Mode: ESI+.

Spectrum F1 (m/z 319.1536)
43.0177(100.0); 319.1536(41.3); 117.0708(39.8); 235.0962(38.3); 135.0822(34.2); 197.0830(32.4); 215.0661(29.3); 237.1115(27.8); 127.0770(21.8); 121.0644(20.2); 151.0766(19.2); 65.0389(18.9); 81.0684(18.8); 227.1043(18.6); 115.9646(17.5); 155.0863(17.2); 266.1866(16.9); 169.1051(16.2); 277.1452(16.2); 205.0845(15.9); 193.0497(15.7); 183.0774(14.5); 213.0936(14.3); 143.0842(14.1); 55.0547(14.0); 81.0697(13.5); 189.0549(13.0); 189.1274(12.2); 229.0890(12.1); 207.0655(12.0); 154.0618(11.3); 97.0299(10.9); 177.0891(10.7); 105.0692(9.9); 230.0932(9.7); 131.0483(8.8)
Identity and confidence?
Ion formula probably C18H23O5+.
Assigned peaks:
319.1536 C18H23O5+ precursor
237.1115 C13H17O4+
235.0962 C13H15O4+
207.0655 C11H11O4+
193.0497 C10H9O4+
189.1274 C13H17O+
189.0549 C11H9O3+
155.0863 C12H11+
154.0618 C8H10O3+•
131.0483 C9H7O+
121.0644 C8H9O+
117.0708 C9H9+
105.0692 C8H9+
81.0697 C6H9+
65.0389 C5H5+
55.0547 C4H7+
43.0177 C2H3O+

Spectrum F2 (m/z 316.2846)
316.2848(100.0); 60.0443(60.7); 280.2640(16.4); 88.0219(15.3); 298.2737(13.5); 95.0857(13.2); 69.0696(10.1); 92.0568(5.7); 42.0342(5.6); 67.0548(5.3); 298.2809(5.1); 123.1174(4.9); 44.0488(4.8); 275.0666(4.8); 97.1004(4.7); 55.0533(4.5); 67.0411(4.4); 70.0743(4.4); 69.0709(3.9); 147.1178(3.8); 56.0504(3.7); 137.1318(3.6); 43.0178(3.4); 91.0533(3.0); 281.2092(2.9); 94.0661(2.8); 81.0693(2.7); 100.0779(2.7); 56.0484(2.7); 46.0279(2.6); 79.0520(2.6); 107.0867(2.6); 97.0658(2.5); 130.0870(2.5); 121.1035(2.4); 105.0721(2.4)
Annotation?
C18H38NO3+; most likely C18H37NO3 as [M+H]+. No structure assigned.
Assigned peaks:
316.2848 C18H38NO3+ precursor
298.2737 C18H36NO2+
280.2640 C18H34NO+
147.1178 C11H15+
137.1318 C10H17+
130.0870 C6H12NO2+
123.1174 C9H15+
97.1004 C7H13+
97.0658 C6H9O+
95.0857 C7H11+
94.0661 C6H8N+
91.0533 C7H7+
81.0693 C6H9+
69.0709 C5H9+
69.0696 C5H9+
67.0548 C5H7+
60.0443 C2H6NO+
56.0504 C3H6N+
55.0533 C4H7+
46.0279 CH4NO+
44.0488 C2H6N+
43.0178 C2H3O+
42.0342 C2H4N+

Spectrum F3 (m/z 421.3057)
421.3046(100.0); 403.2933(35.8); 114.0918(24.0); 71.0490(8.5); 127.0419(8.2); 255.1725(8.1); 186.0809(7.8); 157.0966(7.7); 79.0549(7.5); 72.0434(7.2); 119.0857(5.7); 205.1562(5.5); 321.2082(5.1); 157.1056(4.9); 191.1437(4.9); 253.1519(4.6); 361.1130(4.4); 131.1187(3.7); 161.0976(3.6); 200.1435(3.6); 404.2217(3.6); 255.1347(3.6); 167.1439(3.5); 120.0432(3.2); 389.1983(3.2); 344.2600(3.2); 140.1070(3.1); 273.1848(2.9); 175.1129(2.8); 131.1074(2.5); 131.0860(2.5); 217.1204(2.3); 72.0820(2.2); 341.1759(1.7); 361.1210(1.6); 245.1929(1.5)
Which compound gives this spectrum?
Ion formula probably C24H41N2O4+.

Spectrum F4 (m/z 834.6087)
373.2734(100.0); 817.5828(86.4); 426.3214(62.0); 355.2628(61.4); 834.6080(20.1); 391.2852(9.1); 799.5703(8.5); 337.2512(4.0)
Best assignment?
Ion formula probably C48H84NO10+. Another ion of the same compound would help confirm this.
Assigned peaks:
834.6080 C48H84NO10+ precursor
817.5828 C48H81O10+
799.5703 C48H79O9+
426.3214 C24H44NO5+
391.2852 C24H39O4+
373.2734 C24H37O3+
355.2628 C24H35O2+

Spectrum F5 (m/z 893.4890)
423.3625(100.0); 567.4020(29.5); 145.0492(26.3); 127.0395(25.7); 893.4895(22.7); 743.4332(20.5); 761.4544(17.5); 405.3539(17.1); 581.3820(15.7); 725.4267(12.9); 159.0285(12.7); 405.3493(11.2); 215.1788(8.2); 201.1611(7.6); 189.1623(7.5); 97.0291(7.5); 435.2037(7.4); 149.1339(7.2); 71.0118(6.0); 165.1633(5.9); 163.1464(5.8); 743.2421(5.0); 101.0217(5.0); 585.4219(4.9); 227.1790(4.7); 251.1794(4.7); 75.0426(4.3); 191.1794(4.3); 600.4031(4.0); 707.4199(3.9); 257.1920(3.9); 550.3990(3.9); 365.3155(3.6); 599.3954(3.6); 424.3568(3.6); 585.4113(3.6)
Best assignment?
C47H73O16+; most likely C47H72O16 as [M+H]+. No structure assigned.
Assigned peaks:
893.4895 C47H73O16+ precursor
725.4267 C42H61O10+
585.4219 C29H61O11+
423.3625 C30H47O+
251.1794 C19H23+
227.1790 C17H23+
215.1788 C16H23+
191.1794 C14H23+
165.1633 C12H21+
159.0285 C6H7O5+
145.0492 C6H9O4+
127.0395 C6H7O3+
97.0291 C5H5O2+
71.0118 C3H3O2+
Chance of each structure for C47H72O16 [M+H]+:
Soyasaponin gamma-A, CC1=C(O)C(=O)CC(OC2CC(C)(C)CC3C4=CCC5C6(C)CCC(OC7OC(C(=O)O)C(O)C(O)C7OC7OCC(O)C(O)C7O)C(C)(CO)C6CCC5(C)C4(C)CCC23C)O1, p=0.45
none of these, p=0.55

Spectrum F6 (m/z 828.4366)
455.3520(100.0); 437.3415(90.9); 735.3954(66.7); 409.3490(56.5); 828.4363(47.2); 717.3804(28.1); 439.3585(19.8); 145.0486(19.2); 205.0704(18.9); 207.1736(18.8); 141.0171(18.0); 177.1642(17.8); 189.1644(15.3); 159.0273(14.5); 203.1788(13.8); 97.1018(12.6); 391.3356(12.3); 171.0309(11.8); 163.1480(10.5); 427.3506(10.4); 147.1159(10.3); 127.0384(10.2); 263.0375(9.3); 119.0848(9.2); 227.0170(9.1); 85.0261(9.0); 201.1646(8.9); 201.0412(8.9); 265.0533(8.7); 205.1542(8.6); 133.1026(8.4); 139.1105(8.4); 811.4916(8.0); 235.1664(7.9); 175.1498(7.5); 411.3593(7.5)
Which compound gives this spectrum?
C41H66NO16+; most likely C41H62O16 as [M+NH4]+. No structure assigned.
Assigned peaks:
828.4363 C41H66NO16+ precursor
735.3954 C39H59O13+
455.3520 C30H47O3+
439.3585 C30H47O2+
437.3415 C30H45O2+
391.3356 C29H43+
207.1736 C14H23O+
205.0704 C8H13O6+
203.1788 C15H23+
201.1646 C15H21+
189.1644 C14H21+
177.1642 C13H21+
163.1480 C12H19+
145.0486 C6H9O4+
127.0384 C6H7O3+
119.0848 C9H11+
97.1018 C7H13+
Chance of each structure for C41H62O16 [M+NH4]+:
Betavulgaroside VII, CC1(C)CCC2(C(=O)O)CCC3(C)C(=CCC4C5(C)CCC(OC6OC(C(=O)O)C(O)C(OC(OCC(=O)O)C(O)C(=O)O)C6O)C(C)(CO)C5CCC43C)C2C1, p=0.14
none of these, p=0.86

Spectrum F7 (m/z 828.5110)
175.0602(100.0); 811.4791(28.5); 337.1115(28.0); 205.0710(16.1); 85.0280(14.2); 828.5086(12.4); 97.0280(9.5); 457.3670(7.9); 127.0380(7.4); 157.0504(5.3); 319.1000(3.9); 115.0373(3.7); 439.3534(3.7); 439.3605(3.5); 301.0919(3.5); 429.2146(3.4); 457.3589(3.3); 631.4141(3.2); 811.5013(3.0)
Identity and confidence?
C43H74NO14+; most likely C43H70O14 as [M+NH4]+. No structure assigned.
Assigned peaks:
828.5086 C43H74NO14+ precursor
457.3670 C30H49O3+
205.0710 C8H13O6+
175.0602 C7H11O5+
157.0504 C7H9O4+
97.0280 C5H5O2+
85.0280 C4H5O2+

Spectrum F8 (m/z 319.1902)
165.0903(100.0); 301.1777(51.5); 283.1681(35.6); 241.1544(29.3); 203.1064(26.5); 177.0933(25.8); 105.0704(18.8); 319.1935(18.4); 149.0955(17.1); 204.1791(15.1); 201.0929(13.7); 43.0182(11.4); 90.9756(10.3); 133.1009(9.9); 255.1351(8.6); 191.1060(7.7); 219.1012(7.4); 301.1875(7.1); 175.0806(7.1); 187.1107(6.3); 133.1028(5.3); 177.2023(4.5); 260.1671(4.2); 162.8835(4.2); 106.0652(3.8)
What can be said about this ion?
The ion is C19H27O4+.

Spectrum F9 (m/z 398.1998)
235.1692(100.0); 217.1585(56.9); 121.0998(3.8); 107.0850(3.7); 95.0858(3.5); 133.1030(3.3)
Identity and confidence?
Ion formula probably C20H32NO5S+.
Assigned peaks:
235.1692 C15H23O2+
217.1585 C15H21O+

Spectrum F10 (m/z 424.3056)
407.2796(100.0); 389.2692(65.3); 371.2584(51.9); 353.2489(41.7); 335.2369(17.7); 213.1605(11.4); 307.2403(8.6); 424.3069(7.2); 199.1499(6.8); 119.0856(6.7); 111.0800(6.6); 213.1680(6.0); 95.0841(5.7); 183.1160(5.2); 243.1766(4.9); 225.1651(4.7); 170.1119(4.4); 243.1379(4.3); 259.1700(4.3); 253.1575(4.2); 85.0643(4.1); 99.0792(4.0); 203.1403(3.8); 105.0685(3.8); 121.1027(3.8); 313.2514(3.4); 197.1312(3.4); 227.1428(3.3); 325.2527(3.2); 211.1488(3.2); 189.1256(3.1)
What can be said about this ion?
Likely 3-alpha-7-beta-12-keto, CC(CCC(=O)O)C1CCC2C3C(O)CC4CC(O)CCC4(C)C3CC(=O)C12C or a close isomer (C24H38O5, [M+NH4]+). Likely class: Steroids and steroid derivatives.
Assigned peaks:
424.3069 C24H42NO5+ precursor
407.2796 C24H39O5+
389.2692 C24H37O4+
371.2584 C24H35O3+
335.2369 C24H31O+
183.1160 C14H15+
119.0856 C9H11+
111.0800 C7H11O+
85.0643 C5H9O+
Chance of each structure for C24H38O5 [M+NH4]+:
3-alpha-7-beta-12-keto, CC(CCC(=O)O)C1CCC2C3C(O)CC4CC(O)CCC4(C)C3CC(=O)C12C, p=0.45
3alpha,12beta-Dihydroxy-11-oxo-5beta-cholan-24-oic Acid, CC(CCC(=O)O)C1CCC2C3CCC4CC(O)CCC4(C)C3C(=O)C(O)C12C, p=0.03
none of these, p=0.52

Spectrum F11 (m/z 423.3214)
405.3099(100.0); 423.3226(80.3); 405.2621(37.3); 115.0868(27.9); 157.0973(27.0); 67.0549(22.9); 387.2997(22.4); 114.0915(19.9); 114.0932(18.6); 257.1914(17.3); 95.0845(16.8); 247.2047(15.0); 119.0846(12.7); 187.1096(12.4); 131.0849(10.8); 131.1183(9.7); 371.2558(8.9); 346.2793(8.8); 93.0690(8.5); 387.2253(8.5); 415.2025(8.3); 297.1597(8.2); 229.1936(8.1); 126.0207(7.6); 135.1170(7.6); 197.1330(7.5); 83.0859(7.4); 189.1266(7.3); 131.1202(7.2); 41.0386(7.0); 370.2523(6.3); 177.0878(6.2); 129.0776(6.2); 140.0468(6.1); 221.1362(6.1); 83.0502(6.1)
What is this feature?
Ion formula probably C24H43N2O4+.

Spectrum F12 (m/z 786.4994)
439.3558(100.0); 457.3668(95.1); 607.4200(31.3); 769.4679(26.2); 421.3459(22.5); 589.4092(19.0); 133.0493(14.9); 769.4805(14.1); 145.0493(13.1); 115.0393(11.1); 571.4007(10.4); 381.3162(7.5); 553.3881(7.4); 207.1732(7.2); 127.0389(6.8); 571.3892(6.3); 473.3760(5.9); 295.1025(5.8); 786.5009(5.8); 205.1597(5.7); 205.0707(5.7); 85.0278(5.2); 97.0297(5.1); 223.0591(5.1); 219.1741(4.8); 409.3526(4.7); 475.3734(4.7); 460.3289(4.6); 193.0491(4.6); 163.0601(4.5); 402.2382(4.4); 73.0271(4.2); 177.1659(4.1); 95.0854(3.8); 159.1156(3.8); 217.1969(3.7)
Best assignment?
C41H72NO13+; most likely C41H68O13 as [M+NH4]+. No structure assigned. Likely class: Prenol lipids.
Assigned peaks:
786.5009 C41H72NO13+ precursor
607.4200 C35H59O8+
589.4092 C35H57O7+
457.3668 C30H49O3+
421.3459 C30H45O+
381.3162 C27H41O+
295.1025 C11H19O9+
219.1741 C15H23O+
205.1597 C14H21O+
205.0707 C8H13O6+
193.0491 C10H9O4+
163.0601 C6H11O5+
145.0493 C6H9O4+
133.0493 C5H9O4+
127.0389 C6H7O3+
115.0393 C5H7O3+
85.0278 C4H5O2+

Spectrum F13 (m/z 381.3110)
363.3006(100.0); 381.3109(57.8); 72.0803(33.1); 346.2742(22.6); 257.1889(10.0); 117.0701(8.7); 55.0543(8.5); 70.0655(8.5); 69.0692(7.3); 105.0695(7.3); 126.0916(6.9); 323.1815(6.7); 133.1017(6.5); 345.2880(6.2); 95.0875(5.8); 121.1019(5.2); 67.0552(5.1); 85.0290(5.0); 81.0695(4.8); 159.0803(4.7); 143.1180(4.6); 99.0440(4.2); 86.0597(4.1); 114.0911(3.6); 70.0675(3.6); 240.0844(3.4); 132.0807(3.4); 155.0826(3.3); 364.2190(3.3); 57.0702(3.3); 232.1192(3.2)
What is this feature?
C22H41N2O3+; most likely C22H40N2O3 as [M+H]+. No structure assigned.
Assigned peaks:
381.3109 C22H41N2O3+ precursor
363.3006 C22H39N2O2+
346.2742 C22H36NO2+
159.0803 C11H11O+
143.1180 C7H15N2O+
133.1017 C10H13+
126.0916 C7H12NO+
121.1019 C9H13+
117.0701 C9H9+
105.0695 C8H9+
99.0440 C5H7O2+
86.0597 C4H8NO+
85.0290 C4H5O2+
81.0695 C6H9+
72.0803 C4H10N+
70.0655 C4H8N+
69.0692 C5H9+
67.0552 C5H7+
55.0543 C4H7+

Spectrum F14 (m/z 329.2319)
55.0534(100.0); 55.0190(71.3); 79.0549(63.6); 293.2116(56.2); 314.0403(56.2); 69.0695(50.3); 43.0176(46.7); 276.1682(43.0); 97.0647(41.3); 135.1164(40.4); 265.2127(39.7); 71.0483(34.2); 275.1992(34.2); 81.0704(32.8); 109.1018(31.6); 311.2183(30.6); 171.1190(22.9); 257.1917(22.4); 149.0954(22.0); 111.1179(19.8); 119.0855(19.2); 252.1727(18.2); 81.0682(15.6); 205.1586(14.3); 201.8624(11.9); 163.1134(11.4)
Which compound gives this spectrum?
C18H33O5+; most likely C18H32O5 as [M+H]+. No structure assigned.
Assigned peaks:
293.2116 C18H29O3+
252.1727 C15H24O3+•
149.0954 C10H13O+
135.1164 C10H15+
119.0855 C9H11+
109.1018 C8H13+
97.0647 C6H9O+
81.0704 C6H9+
79.0549 C6H7+
71.0483 C4H7O+
69.0695 C5H9+
55.0534 C4H7+
43.0176 C2H3O+
Chance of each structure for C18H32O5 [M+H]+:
O=C(O)CCCCCCCC1OC1CCCCCCCC(=O)O, p=0.07
none of these, p=0.93

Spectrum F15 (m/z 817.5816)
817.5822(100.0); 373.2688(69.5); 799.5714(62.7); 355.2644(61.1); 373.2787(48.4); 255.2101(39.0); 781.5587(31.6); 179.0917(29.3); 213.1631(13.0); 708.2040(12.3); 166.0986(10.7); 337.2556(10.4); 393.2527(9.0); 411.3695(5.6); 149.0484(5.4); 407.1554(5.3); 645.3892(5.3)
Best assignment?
The ion is C48H81O10+.

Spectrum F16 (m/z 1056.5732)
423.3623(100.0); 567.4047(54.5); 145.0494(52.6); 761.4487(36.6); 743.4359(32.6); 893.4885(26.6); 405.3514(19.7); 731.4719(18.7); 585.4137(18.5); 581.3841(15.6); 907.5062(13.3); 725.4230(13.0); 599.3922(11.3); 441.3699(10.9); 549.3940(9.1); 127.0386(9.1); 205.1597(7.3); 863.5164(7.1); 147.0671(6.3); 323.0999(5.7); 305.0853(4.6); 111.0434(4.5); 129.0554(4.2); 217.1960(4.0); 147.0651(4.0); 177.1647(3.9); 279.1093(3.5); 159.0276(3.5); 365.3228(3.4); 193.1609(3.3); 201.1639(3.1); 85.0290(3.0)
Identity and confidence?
Likely 3-Rha(1-2)Ara(1-2)GluA-22-DDMP Soyasaponenol B (NMR), CC1=C(O)C(=O)CC(OC2CC(C)(C)CC3C4=CCC5C6(C)CCC(OC7OC(C(=O)O)C(O)C(O)C7OC7OCC(O)C(O)C7OC7OC(C)C(O)C(O)C7O)C(C)(CO)C6CCC5(C)C4(C)CCC23C)O1 or a close isomer (C53H82O20, [M+NH4]+). Likely class: Organooxygen compounds.
Assigned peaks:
907.5062 C48H75O16+
893.4885 C47H73O16+
863.5164 C47H75O14+
761.4487 C42H65O12+
743.4359 C42H63O11+
731.4719 C42H67O10+
585.4137 C36H57O6+
581.3841 C36H53O6+
423.3623 C30H47O+
405.3514 C30H45+
205.1597 C14H21O+
145.0494 C6H9O4+
129.0554 C6H9O3+
127.0386 C6H7O3+
111.0434 C6H7O2+
Chance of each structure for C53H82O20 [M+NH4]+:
3-Rha(1-2)Ara(1-2)GluA-22-DDMP Soyasaponenol B (NMR), CC1=C(O)C(=O)CC(OC2CC(C)(C)CC3C4=CCC5C6(C)CCC(OC7OC(C(=O)O)C(O)C(O)C7OC7OCC(O)C(O)C7OC7OC(C)C(O)C(O)C7O)C(C)(CO)C6CCC5(C)C4(C)CCC23C)O1, p=0.79
none of these, p=0.21
